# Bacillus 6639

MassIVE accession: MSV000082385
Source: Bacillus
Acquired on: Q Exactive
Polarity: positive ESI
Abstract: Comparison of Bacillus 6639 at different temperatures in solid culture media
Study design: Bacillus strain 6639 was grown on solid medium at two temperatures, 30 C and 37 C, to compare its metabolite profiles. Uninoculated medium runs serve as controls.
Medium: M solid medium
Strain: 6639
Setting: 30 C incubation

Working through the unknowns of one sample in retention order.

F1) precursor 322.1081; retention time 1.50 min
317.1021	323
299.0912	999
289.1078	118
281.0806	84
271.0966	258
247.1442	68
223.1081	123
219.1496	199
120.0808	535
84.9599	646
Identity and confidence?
Likely calcium adduct ion: CaC13H20N3O4+.

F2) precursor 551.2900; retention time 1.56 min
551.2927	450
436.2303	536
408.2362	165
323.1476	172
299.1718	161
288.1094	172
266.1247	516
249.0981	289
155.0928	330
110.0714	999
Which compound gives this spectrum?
By mass alone: 155.0928 C6H11N4O+, 110.0714 C5H8N3+. Possible markers: 110.0714 (histidine immonium). No formula scored well. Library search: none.

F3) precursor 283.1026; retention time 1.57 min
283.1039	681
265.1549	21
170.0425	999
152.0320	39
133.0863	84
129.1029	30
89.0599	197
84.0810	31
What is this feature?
By mass alone: 133.0863 C6H13O3+, 89.0599 C4H9O2+. Possible markers: 89.0599 (polyethylene glycol unit). No formula scored well. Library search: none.

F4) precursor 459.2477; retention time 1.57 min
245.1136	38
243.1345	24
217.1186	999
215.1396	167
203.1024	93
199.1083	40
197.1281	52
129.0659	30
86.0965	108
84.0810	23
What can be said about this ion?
By mass alone: 86.0965 C5H12N+. Tentative formulas, best first: C25H35N2O6+ 0.10. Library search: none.

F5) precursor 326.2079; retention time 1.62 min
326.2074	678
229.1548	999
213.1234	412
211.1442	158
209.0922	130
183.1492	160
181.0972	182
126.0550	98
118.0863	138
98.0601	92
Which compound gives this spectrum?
Fragment formulas: 229.1548 C11H21N2O3+, 213.1234 C10H17N2O3+, 211.1442 C11H19N2O2+, 183.1492 C10H19N2O+, 181.0972 C9H13N2O2+, 118.0863 C5H12NO2+. [M+H]+ of C16H27N3O4; a weak lead is Ile-Pro-Pro, CCC(C)C(N)C(=O)N1CCCC1C(=O)N1CCCC1C(=O)O or something close to it.
Chance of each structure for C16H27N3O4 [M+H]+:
- Ile-Pro-Pro, CCC(C)C(N)C(=O)N1CCCC1C(=O)N1CCCC1C(=O)O (0.26)
- Leu-Pro-Pro, CC(C)CC(N)C(=O)N1CCCC1C(=O)N1CCCC1C(=O)O (0.24)
- not listed (0.50)

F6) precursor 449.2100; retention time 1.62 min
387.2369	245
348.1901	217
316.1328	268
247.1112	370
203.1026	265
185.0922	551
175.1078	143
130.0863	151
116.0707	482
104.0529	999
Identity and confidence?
By mass alone: 130.0863 C6H12NO2+, 116.0707 C5H10NO2+. Tentative formulas, best first: C23H33N2O5S+ 0.12. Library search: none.

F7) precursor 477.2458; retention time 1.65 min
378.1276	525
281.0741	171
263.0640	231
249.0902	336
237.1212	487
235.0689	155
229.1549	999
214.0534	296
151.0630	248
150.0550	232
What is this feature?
Tentative formulas, best first: C22H41N2O5S2+ 0.14. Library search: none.

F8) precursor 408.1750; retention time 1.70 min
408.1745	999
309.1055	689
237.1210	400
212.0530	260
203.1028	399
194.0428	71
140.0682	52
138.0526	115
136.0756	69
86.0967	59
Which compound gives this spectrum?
By mass alone: 136.0756 C8H10NO+, 86.0967 C5H12N+. No formula scored well. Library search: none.

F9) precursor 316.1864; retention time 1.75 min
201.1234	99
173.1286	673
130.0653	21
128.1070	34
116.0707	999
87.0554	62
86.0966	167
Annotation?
Main product ions: 201.1234 C9H17N2O3+, 173.1286 C8H17N2O2+, 116.0707 C5H10NO2+, 86.0966 C5H12N+. [M+H]+ of C14H25N3O5; a weak lead is Val-Thr-Pro, CC(C)C(N)C(=O)NC(C(=O)N1CCCC1C(=O)O)C(C)O or something close to it. Class: Carboxylic acids and derivatives.
Chance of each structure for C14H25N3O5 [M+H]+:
- Thr-Val-Pro, CC(C)C(NC(=O)C(N)C(C)O)C(=O)N1CCCC1C(=O)O (0.29)
- Val-Thr-Pro, CC(C)C(N)C(=O)NC(C(=O)N1CCCC1C(=O)O)C(C)O (0.05)
- Leu-Ser-Pro, CC(C)CC(N)C(=O)NC(CO)C(=O)N1CCCC1C(=O)O (0.04)
- Ser-Leu-Pro, CC(C)CC(NC(=O)C(N)CO)C(=O)N1CCCC1C(=O)O (0.04)
- not listed (0.58)

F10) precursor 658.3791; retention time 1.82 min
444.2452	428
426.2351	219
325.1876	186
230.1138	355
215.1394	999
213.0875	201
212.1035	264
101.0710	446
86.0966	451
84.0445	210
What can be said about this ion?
By mass alone: 101.0710 C4H9N2O+, 86.0966 C5H12N+, 84.0445 C4H6NO+. Possible markers: 86.0966 (leucine or isoleucine immonium), 84.0445 (glutamate or glutamine fragment). No formula scored well. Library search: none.

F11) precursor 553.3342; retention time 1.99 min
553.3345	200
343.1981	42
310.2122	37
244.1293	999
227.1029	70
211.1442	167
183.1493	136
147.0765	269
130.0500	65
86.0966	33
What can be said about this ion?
[M+H]+ of C26H44N6O7; a weak lead is CC(C)CC(N)C(=O)N1CCCC1C(=O)NC(C(=O)N1CCCC1C(=O)NC(CCC(N)=O)C(=O)O)C(C)C or something close to it.
Chance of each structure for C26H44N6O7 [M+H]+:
- CC(C)CC(N)C(=O)N1CCCC1C(=O)NC(C(=O)N1CCCC1C(=O)NC(CCC(N)=O)C(=O)O)C(C)C (0.54)
- CCC(C)C(N)C(=O)N1CCCC1C(=O)NC(C(=O)N1CCCC1C(=O)NC(CCC(N)=O)C(=O)O)C(C)C (in silico) (0.07)
- not listed (0.39)

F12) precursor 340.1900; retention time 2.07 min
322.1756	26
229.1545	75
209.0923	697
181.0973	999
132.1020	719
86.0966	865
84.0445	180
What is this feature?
By mass alone: 132.1020 C6H14NO2+, 86.0966 C5H12N+, 84.0445 C4H6NO+. Possible markers: 86.0966 (leucine or isoleucine immonium), 84.0445 (glutamate or glutamine fragment). No formula scored well. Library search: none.

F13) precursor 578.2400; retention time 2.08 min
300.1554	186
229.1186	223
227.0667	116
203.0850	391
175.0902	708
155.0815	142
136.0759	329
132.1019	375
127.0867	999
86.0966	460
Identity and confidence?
By mass alone: 132.1019 C6H14NO2+, 127.0867 C6H11N2O+, 86.0966 C5H12N+. Possible markers: 86.0966 (leucine or isoleucine immonium). Tentative formulas, best first: C25H36N7O7S+ 0.09. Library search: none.

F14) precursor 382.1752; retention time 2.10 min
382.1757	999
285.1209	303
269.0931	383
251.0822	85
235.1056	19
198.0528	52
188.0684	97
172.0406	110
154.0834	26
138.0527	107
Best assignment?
Likely formula C19H25N3O4 ([M+Na]+, ion C19H25N3NaO4+). A better scan would help confirm this.
Chance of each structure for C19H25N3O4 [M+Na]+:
- Pro-Pro-Phe, O=C(O)C(Cc1ccccc1)NC(=O)C1CCCN1C(=O)C1CCCN1 (0.44)
- not listed (0.56)

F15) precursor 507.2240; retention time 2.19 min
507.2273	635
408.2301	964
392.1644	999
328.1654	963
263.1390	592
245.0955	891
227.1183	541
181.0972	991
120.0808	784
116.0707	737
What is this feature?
By mass alone: 120.0808 C8H10N+, 116.0707 C5H10NO2+. Possible markers: 120.0808 (phenylalanine immonium). Tentative formulas, best first: C27H31N4O6+ 0.13. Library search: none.

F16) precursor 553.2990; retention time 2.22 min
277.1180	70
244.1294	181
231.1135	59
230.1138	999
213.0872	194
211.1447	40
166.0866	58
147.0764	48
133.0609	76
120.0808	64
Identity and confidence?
Tentative composition C25H41N6O8+. This ion alone may not settle the call.

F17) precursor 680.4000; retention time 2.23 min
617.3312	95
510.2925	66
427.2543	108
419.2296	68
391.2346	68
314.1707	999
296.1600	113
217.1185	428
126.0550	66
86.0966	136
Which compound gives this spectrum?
By mass alone: 126.0550 C6H8NO2+, 86.0966 C5H12N+. No formula scored well. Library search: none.

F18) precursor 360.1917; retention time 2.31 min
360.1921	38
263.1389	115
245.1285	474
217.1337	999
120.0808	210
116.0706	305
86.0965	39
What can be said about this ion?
Assigned ions: 245.1285 C14H17N2O2+, 217.1337 C13H17N2O+, 120.0808 C8H10N+, 116.0706 C5H10NO2+. [M+H]+ of C19H25N3O4; probably Pro-Phe-Pro, O=C(NC(Cc1ccccc1)C(=O)N1CCCC1C(=O)O)C1CCCN1 or a near isomer.
Chance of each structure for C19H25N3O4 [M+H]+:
- Pro-Phe-Pro, O=C(NC(Cc1ccccc1)C(=O)N1CCCC1C(=O)O)C1CCCN1 (0.74)
- Phe-Pro-Pro, NC(Cc1ccccc1)C(=O)N1CCCC1C(=O)N1CCCC1C(=O)O (0.08)
- not listed (0.18)

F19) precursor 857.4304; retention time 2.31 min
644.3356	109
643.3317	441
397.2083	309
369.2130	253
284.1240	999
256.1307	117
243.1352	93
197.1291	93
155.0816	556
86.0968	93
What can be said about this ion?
By mass alone: 155.0816 C7H11N2O2+, 86.0968 C5H12N+. No formula scored well. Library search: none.

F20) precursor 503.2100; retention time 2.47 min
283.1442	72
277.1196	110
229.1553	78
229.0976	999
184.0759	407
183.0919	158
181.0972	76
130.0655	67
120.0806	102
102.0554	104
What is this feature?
By mass alone: 130.0655 C9H8N+, 120.0806 C8H10N+, 102.0554 C4H8NO2+. No formula scored well. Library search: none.

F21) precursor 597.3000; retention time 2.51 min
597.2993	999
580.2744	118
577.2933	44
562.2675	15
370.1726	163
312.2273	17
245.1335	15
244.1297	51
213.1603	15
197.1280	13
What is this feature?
Losses from the precursor: NH3 to 580.2744, HF to 577.2933. No formula scored well. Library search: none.

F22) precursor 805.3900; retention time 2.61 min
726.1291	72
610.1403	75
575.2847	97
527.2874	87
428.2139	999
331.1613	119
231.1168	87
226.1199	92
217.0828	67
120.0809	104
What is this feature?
Likely formula C37H56N8O10S ([M+H]+, ion C37H57N8O10S+). A better scan would help confirm this.

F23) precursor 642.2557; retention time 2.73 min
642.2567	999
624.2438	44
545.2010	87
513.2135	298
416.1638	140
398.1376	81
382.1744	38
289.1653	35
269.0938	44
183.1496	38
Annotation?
Losses from the precursor: H2O to 624.2438, C5H7NO3 to 513.2135. Main product ions: 513.2135 C24H34N4NaO5S+, 183.1496 C10H19N2O+. Likely formula C29H41N5O8S ([M+Na]+, ion C29H41N5NaO8S+).
Chance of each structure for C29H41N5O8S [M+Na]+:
- CSCCC(NC(=O)CCC(N)C(=O)O)C(=O)N1CCCC1C(=O)NC(Cc1ccccc1)C(=O)N1CCCC1C(=O)O (in silico) (0.21)
- not listed (0.79)

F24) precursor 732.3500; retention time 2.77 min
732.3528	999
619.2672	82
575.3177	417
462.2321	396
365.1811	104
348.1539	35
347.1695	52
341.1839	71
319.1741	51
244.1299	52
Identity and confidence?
Tentative formulas, best first: C40H50N3O10+ 0.11. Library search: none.

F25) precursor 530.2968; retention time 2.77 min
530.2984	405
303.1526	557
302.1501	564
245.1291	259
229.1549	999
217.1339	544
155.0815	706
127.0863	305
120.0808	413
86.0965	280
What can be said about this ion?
Fragments: 302.1501 C16H20N3O3+, 229.1549 C11H21N2O3+, 217.1339 C13H17N2O+, 155.0815 C7H11N2O2+. [M+H]+ of C27H39N5O6; a weak lead is CCC(C)C(NC(=O)C1CCCN1C(=O)C(Cc1ccccc1)NC(=O)C1CCCN1C(=O)CN)C(=O)O or something close to it. Class: Polypeptides.

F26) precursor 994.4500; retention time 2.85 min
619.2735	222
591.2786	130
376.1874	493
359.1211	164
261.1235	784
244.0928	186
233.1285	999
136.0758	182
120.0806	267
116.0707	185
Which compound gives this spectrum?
By mass alone: 136.0758 C8H10NO+, 120.0806 C8H10N+, 116.0707 C5H10NO2+. Possible markers: 136.0758 (tyrosine immonium), 120.0806 (phenylalanine immonium). No formula scored well. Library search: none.

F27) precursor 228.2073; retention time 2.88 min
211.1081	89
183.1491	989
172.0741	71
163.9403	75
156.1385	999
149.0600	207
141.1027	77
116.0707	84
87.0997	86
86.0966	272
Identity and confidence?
Losses from the precursor: C2H7N to 183.1491. Tentative composition C12H26N3O+.

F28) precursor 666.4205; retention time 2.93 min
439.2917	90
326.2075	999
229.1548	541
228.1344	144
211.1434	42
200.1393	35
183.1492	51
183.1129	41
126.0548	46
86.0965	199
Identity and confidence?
Fragment formulas: 326.2075 C16H28N3O4+, 229.1548 C11H21N2O3+, 86.0965 C5H12N+. Likely formula C32H55N7O8 ([M+H]+, ion C32H56N7O8+). Class: Polypeptides.

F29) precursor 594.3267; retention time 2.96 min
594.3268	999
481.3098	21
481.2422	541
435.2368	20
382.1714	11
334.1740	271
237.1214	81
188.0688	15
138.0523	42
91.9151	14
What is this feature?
[M+Na]+ of C30H45N5O6; a weak lead is CC(C)CC(NC(=O)C(Cc1ccccc1)NC(=O)C1CCCN1C(=O)C1CCCN1C(=O)C(N)C(C)C)C(=O)O or something close to it.
Chance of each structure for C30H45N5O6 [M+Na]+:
- CC(C)CC(NC(=O)C(Cc1ccccc1)NC(=O)C1CCCN1C(=O)C1CCCN1C(=O)C(N)C(C)C)C(=O)O (0.37)
- CCC(C)C(NC(=O)C(Cc1ccccc1)NC(=O)C1CCCN1C(=O)C1CCCN1C(=O)C(N)C(C)C)C(=O)O (in silico) (0.07)
- not listed (0.56)

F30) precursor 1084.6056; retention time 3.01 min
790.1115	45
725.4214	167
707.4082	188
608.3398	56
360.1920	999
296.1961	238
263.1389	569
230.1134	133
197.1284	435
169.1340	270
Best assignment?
Peaks explained: 296.1961 C15H26N3O3+, 263.1389 C14H19N2O3+, 230.1134 C9H16N3O4+, 197.1284 C10H17N2O2+, 169.1340 C9H17N2O+. [M+H]+ of C52H81N11O14; a weak lead is CC(C)C(NC(=O)C(NC(=O)C1CCCN1C(=O)C(NC(=O)C(CCC(N)=O)NC(=O)C(N)C(C)O)C(C)O)C(C)C)C(=O)NC(C(=O)N1CCCC1C(=O)N1CCCC1C(=O)NC(Cc1ccccc1)C(=O)O)C(C)C or something close to it.
Chance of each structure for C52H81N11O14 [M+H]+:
- CC(C)C(NC(=O)C(NC(=O)C1CCCN1C(=O)C(NC(=O)C(CCC(N)=O)NC(=O)C(N)C(C)O)C(C)O)C(C)C)C(=O)NC(C(=O)N1CCCC1C(=O)N1CCCC1C(=O)NC(Cc1ccccc1)C(=O)O)C(C)C (0.35)
- not listed (0.65)

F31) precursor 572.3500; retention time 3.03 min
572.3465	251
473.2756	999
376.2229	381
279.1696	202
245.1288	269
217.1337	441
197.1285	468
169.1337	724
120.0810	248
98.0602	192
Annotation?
By mass alone: 169.1337 C9H17N2O+, 120.0810 C8H10N+, 98.0602 C5H8NO+. Possible markers: 120.0810 (phenylalanine immonium). No formula scored well. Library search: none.

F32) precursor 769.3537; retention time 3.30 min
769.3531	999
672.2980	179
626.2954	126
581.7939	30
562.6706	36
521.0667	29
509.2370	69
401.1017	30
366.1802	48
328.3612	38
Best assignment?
Tentative composition C39H50N6NaO9+.

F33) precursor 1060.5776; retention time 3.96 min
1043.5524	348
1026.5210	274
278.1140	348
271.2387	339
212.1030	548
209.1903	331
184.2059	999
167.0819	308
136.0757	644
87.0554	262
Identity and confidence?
Losses from the precursor: NH3 to 1043.5524. Main product ions: 184.2059 C12H26N+, 136.0757 C8H10NO+. [M+NH4]+ of C48H74N12O14; a weak lead is Marihysin A, CCCCCCCCCCCC1CC(=O)NC(CC(N)=O)C(=O)NC(Cc2ccc(O)cc2)C(=O)NC(CC(N)=O)C(=O)NC(CO)C(=O)NC(CC(N)=O)C(=O)NC(CCC(N)=O)C(=O)N2CCCC2C(=O)N1 or something close to it.

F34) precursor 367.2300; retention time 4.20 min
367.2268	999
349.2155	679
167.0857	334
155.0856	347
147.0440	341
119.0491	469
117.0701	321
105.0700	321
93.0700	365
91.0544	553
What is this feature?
By mass alone: 155.0856 C12H11+, 93.0700 C7H9+, 91.0544 C7H7+. Possible markers: 91.0544 (benzyl or tropylium). No formula scored well. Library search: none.
